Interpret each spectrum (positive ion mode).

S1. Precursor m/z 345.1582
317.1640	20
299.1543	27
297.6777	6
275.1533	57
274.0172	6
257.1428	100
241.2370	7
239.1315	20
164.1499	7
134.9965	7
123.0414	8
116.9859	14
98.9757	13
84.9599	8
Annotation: Probably not a sample metabolite as such: calcium adduct ion, CaC15H29O6+. Retention time: 5.0 min.

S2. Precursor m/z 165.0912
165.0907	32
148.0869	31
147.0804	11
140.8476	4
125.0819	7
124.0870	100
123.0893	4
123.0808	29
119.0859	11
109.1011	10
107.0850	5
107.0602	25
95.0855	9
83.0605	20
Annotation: Ion formula C10H13O2+; adduct and structure open. Retention time: 9.6 min.

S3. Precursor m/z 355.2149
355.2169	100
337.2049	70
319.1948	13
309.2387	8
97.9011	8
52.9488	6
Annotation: Losses from the precursor: H2O to 337.2049, 2 H2O to 319.1948. Formula candidates: C19H32ClN2O2+ 0.15. Retention time: 5.9 min.

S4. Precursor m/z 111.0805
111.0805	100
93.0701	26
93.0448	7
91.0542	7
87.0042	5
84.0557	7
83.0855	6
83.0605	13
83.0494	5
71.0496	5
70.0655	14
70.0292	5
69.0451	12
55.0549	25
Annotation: Losses from the precursor: H2O to 93.0701, CO to 83.0855, C2H4 to 83.0494. Fragments with one fitting formula: 93.0701 C7H9+, 84.0557 C3H6N3+, 83.0855 C6H11+, 83.0605 C4H7N2+, 83.0494 C5H7O+, 71.0496 C4H7O+, 70.0655 C4H8N+, 69.0451 C3H5N2+. Often a marker: 70.0655 (proline immonium); isomers are possible. Retention time: 9.0 min.

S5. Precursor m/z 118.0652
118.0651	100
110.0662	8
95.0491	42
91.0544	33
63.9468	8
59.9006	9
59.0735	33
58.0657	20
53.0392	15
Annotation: Ion formula C8H8N+; adduct and structure open. Retention time: 9.7 min.

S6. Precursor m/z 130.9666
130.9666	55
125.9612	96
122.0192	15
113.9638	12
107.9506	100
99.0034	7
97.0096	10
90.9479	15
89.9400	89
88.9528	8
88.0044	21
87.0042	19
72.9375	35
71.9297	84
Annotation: Probably not a sample metabolite as such: iron adduct ion, FeC2H5NO2+. Retention time: 6.1 min.

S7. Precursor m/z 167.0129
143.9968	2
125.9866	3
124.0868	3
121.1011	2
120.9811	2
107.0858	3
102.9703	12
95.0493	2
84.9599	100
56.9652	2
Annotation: Probably not a sample metabolite as such: calcium adduct ion, CaC5H7N2O2+. Retention time: 6.0 min.

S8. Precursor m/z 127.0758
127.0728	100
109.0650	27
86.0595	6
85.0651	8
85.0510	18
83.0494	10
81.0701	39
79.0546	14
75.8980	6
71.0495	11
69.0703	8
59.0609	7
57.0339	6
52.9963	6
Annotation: Losses from the precursor: H2O to 109.0650, C2H2O to 85.0651, CH2O2 to 81.0701. Fragments with one fitting formula: 109.0650 C7H9O+, 85.0651 C5H9O+, 83.0494 C5H7O+, 81.0701 C6H9+, 79.0546 C6H7+, 71.0495 C4H7O+, 69.0703 C5H9+, 59.0609 C2H7N2+, 57.0339 C3H5O+. Retention time: 9.9 min.

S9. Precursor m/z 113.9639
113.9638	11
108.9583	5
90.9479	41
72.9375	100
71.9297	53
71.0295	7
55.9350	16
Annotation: Likely inorganic or metal-containing ion. Retention time: 6.2 min.

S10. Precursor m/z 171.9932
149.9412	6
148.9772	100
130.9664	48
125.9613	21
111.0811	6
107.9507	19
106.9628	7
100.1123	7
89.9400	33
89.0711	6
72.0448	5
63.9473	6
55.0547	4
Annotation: Likely inorganic or metal-containing ion. Retention time: 7.7 min.

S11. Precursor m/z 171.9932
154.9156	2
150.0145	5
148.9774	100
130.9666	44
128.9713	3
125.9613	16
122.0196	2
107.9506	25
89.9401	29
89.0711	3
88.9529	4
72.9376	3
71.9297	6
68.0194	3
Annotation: Likely inorganic or metal-containing ion. Retention time: 7.2 min.

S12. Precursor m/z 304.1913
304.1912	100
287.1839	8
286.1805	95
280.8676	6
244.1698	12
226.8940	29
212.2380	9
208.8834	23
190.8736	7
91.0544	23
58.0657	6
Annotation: Losses from the precursor: H2O to 286.1805, C2H4O2 to 244.1698. Fragments with one fitting formula: 91.0544 C7H7+. Often a marker: 91.0544 (benzyl or tropylium); isomers are possible. Retention time: 6.2 min.

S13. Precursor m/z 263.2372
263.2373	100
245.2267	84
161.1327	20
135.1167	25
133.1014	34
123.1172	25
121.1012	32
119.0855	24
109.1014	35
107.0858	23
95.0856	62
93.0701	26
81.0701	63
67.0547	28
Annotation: Ion formula C18H31O+; adduct and structure open. Retention time: 6.0 min.
Peak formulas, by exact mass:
- m/z 67.0547 C5H7+
- m/z 81.0701 C6H9+
- m/z 93.0701 C7H9+
- m/z 95.0856 C7H11+
- m/z 107.0858 C8H11+
- m/z 109.1014 C8H13+
- m/z 119.0855 C9H11+
- m/z 121.1012 C9H13+
- m/z 123.1172 C9H15+
- m/z 133.1014 C10H13+
- m/z 135.1167 C10H15+
- m/z 161.1327 C12H17+
- m/z 245.2267 C18H29+
- m/z 263.2373 precursor

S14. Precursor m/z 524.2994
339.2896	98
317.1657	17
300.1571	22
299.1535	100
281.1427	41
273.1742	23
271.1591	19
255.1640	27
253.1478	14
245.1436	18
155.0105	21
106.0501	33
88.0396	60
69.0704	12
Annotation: Ion formula C24H47NO9P+; adduct and structure open. Retention time: 6.3 min.

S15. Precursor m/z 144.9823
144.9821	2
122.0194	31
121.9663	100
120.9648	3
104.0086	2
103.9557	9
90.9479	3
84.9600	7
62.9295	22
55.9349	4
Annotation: Likely inorganic or metal-containing ion. Retention time: 7.4 min.

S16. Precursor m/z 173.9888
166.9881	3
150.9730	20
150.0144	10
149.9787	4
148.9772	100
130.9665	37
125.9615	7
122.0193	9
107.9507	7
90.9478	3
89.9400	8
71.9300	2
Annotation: Likely inorganic or metal-containing ion. Retention time: 5.6 min.

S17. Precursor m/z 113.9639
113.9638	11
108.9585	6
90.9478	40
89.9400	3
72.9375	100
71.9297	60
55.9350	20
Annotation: Likely inorganic or metal-containing ion. Retention time: 4.7 min.

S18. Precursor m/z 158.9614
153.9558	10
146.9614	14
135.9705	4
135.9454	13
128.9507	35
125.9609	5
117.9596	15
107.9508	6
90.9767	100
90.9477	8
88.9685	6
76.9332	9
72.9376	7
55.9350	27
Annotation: Likely inorganic or metal-containing ion. Retention time: 8.0 min.

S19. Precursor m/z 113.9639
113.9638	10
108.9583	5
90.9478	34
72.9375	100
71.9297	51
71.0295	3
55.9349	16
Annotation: Likely inorganic or metal-containing ion. Retention time: 5.7 min.

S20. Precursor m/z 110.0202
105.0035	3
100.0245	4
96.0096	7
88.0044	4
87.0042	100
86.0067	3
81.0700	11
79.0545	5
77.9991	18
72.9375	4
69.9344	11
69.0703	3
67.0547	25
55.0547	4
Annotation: No confident match or formula. Retention time: 5.4 min.

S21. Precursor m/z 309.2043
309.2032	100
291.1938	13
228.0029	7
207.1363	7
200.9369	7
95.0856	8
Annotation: Tentative composition C16H30NaO4+. Retention time: 5.1 min.
Peak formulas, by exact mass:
- m/z 95.0856 C7H11+
- m/z 207.1363 C11H20NaO2+
- m/z 291.1938 C16H28NaO3+
- m/z 309.2032 precursor

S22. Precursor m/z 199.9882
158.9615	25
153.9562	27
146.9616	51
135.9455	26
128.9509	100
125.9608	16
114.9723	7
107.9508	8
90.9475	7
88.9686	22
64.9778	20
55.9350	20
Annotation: Likely inorganic or metal-containing ion. Retention time: 6.1 min.

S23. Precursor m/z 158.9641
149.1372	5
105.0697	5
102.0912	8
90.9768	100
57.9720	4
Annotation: Likely inorganic or metal-containing ion. Retention time: 9.8 min.

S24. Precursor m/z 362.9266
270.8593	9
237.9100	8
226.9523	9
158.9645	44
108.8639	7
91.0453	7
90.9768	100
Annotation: Probably not a sample metabolite as such: salt cluster ion, C5H5O10Na6+. Retention time: 9.2 min.

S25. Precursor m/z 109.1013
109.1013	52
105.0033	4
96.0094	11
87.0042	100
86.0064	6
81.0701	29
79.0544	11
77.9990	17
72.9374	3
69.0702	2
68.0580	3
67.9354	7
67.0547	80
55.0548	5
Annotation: Ion formula C8H13+; adduct and structure open. Retention time: 5.8 min.

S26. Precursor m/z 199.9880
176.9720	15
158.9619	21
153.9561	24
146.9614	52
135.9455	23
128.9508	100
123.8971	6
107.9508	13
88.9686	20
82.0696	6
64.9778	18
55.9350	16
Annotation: Likely inorganic or metal-containing ion. Retention time: 5.6 min.

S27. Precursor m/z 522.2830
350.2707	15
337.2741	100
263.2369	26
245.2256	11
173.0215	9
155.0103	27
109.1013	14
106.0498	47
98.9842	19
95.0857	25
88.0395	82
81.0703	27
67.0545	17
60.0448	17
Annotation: Tentatively the lipid LPS 18:2 (C24H44NO9P, [M+H]+). Retention time: 5.9 min.
Peak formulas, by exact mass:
- m/z 60.0448 C2H6NO+
- m/z 67.0545 C5H7+
- m/z 81.0703 C6H9+
- m/z 88.0395 C3H6NO2+
- m/z 95.0857 C7H11+
- m/z 98.9842 H4O4P+
- m/z 106.0498 C3H8NO3+
- m/z 109.1013 C8H13+
- m/z 155.0103 C3H8O5P+
- m/z 173.0215 C3H10O6P+
- m/z 263.2369 C18H31O+
- m/z 337.2741 C21H37O3+

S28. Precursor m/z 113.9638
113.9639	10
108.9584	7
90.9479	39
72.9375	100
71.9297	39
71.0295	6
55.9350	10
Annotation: Likely inorganic or metal-containing ion. Retention time: 6.8 min.

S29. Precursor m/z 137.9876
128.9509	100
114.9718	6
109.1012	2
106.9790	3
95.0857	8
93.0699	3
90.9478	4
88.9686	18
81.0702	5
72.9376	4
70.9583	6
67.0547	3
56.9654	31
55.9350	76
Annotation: Likely inorganic or metal-containing ion. Retention time: 6.3 min.

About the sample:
Organism or sample type: Pseudomonas psychrophila
Mass spectrometer: Q Exactive
Preparation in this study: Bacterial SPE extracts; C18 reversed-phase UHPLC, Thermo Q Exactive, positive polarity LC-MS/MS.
Run details: method: C18 RP, positive, Q Exactive
Study: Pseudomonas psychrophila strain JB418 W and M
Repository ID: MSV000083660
